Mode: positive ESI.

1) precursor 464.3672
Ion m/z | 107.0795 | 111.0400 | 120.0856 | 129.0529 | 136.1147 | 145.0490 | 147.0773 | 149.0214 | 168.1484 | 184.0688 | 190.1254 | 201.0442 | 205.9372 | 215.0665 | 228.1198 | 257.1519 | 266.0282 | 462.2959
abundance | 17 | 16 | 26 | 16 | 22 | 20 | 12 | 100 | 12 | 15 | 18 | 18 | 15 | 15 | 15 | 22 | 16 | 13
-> Ion formula probably C28H50NO4+. A better scan would help confirm this. Some main peaks are unassigned, so the spectrum may be mixed. Observed at 16.6 min. Energy setting: 35.

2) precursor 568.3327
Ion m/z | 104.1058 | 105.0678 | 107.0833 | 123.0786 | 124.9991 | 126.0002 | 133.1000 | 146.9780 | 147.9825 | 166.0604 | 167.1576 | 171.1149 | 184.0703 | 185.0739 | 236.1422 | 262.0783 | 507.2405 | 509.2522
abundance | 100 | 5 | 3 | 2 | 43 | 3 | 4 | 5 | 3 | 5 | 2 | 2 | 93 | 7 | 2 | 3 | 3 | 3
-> Ion C30H51NO7P+, likely [M+H]+ of C30H50NO7P; structure open. Likely class: Glycerophospholipids. (p = 0.82). Observed at 16.9 min. Energy setting: 43.
Assigned peaks: 104.1058: C5H14NO+; 124.9991: C2H6O4P+; 166.0604: C5H13NO3P+

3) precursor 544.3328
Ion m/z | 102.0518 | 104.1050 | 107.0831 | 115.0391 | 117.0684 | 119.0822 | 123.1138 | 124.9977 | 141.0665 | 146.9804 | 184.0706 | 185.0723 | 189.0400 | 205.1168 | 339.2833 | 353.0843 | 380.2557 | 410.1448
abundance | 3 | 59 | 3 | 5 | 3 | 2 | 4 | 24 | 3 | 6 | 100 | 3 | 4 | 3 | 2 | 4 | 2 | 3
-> Ion formula probably C28H51NO7P+. Likely class: Glycerophospholipids. A better scan would help confirm this. (p = 0.77). Observed at 16.6 min. Energy setting: 41.
Assigned peaks: 184.0706: C9H12O4+•

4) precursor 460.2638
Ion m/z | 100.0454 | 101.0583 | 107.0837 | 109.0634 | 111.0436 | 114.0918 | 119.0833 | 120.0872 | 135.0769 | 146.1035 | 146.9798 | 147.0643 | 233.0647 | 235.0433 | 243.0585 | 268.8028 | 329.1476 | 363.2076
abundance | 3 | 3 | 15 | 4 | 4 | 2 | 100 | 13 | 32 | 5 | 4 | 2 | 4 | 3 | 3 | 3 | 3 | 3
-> Composition C26H38NO6+; not identified further. A better scan would help confirm this. Some main peaks are unassigned, so the spectrum may be mixed. Observed at 16.6 min. Energy setting: 34.

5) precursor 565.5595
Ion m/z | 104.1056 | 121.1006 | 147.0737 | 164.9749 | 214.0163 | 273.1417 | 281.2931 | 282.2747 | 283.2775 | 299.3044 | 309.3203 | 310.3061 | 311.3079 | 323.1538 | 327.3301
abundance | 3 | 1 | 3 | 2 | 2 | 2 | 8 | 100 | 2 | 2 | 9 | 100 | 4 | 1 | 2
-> Composition C36H73N2O2+; not identified further. A better scan would help confirm this. Some main peaks are unassigned, so the spectrum may be mixed. Observed at 16.5 min. Energy setting: 43.

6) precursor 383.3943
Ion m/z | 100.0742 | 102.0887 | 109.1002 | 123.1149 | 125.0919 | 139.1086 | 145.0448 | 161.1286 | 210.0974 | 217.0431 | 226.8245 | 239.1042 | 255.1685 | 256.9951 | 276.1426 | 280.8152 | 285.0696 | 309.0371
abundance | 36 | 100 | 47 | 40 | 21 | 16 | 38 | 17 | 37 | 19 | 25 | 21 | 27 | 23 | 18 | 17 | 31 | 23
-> Fragments with one fitting formula: 123.1149 C9H15+, 109.1002 C8H13+. Observed at 16.6 min. Energy setting: 28.

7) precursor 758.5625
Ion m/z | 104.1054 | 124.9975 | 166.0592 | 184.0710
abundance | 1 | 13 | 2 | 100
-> Ion C42H81NO8P+, likely [M+H]+ of C42H80NO8P; structure open. Likely class: Glycerophospholipids. (p = 0.99). Observed at 16.7 min. Energy setting: 58.
Assigned peaks: 184.0710: C5H15NO4P+

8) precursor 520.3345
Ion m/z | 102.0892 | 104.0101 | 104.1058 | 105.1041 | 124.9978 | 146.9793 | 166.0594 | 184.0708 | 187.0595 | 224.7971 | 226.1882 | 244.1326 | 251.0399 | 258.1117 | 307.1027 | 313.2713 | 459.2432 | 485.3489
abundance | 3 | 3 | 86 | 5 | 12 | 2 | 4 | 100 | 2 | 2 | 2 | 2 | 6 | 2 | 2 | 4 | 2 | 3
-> Ion C26H51NO7P+, likely [M+H]+ of C26H50NO7P; structure open. Likely class: Glycerophospholipids. (p = 0.94). Observed at 16.6 min. Energy setting: 39.
Assigned peaks: 104.1058: C5H14NO+; 184.0708: C5H15NO4P+

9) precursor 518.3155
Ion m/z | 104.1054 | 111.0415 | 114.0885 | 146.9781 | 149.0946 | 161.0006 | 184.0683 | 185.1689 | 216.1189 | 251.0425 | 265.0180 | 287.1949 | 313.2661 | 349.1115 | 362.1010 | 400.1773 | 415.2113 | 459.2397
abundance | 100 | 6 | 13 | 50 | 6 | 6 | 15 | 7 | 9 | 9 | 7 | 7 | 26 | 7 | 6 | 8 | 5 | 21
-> Tentatively the lipid LPC 16:0 (C24H50NO7P, [M+Na]+). (p = 0.58). Observed at 16.6 min. Energy setting: 39.
Assigned peaks: 104.1054: C5H14NO+; 111.0415: C4H8NaO2+; 149.0946: C10H13O+; 216.1189: C8H19NNaO4+

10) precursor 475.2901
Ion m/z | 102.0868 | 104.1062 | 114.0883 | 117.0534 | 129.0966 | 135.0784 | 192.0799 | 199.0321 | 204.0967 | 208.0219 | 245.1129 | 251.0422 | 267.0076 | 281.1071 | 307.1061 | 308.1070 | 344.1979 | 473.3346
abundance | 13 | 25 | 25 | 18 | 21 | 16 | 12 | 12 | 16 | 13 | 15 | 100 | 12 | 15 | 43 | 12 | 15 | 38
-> Fragments with one fitting formula: 117.0534 C5H9O3+, 104.1062 C5H14NO+. Observed at 16.8 min. Energy setting: 36.

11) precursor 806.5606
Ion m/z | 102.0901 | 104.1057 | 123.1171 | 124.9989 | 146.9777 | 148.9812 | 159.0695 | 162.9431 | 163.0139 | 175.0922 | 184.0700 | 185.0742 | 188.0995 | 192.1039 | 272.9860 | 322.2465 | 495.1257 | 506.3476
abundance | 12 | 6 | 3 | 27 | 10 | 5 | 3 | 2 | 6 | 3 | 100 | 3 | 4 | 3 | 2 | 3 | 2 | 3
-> Ion formula probably C46H81NO8P+. A better scan would help confirm this. Observed at 16.7 min. Energy setting: 62.

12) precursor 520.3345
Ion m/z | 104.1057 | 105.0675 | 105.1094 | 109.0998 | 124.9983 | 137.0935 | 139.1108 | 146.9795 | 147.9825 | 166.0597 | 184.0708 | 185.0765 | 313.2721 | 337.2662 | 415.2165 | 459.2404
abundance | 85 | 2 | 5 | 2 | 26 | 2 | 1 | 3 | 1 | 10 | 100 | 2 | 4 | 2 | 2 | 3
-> Ion C26H51NO7P+, likely [M+H]+ of C26H50NO7P; structure open. Likely class: Glycerophospholipids. (p = 0.96). Observed at 17.0 min. Energy setting: 39.
Assigned peaks: 104.1057: C5H14NO+; 124.9983: C2H6O4P+; 184.0708: C5H15NO4P+

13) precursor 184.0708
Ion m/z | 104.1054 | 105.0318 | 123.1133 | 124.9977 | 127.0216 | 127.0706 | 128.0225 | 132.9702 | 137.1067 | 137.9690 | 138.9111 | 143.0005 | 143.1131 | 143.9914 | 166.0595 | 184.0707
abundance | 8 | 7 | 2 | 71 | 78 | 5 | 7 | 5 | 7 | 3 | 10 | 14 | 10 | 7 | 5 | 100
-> Composition C5H15NO4P+; not identified further. Possibly formed in the source. Some main peaks are unassigned, so the spectrum may be mixed. Observed at 16.9 min. Energy setting: 12.

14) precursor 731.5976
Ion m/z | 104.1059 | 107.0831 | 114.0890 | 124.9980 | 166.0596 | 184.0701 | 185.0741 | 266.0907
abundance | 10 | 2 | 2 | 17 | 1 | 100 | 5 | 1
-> Composition C41H84N2O6P+; not identified further. A better scan would help confirm this. Observed at 16.7 min. Energy setting: 56.

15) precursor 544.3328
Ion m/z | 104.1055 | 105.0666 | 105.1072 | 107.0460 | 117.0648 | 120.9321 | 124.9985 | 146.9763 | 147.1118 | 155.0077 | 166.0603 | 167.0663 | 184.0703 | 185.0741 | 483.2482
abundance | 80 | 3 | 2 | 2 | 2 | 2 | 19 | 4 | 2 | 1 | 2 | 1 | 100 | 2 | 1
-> Composition C26H52NNaO7P+; not identified further. Another ion of the same compound would help confirm this. Observed at 17.0 min. Energy setting: 41.

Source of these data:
Source: Homo sapiens
MS platform: Agilent 6550 QTOF
Material: follicular fluid
Method: RPLC positive mode
This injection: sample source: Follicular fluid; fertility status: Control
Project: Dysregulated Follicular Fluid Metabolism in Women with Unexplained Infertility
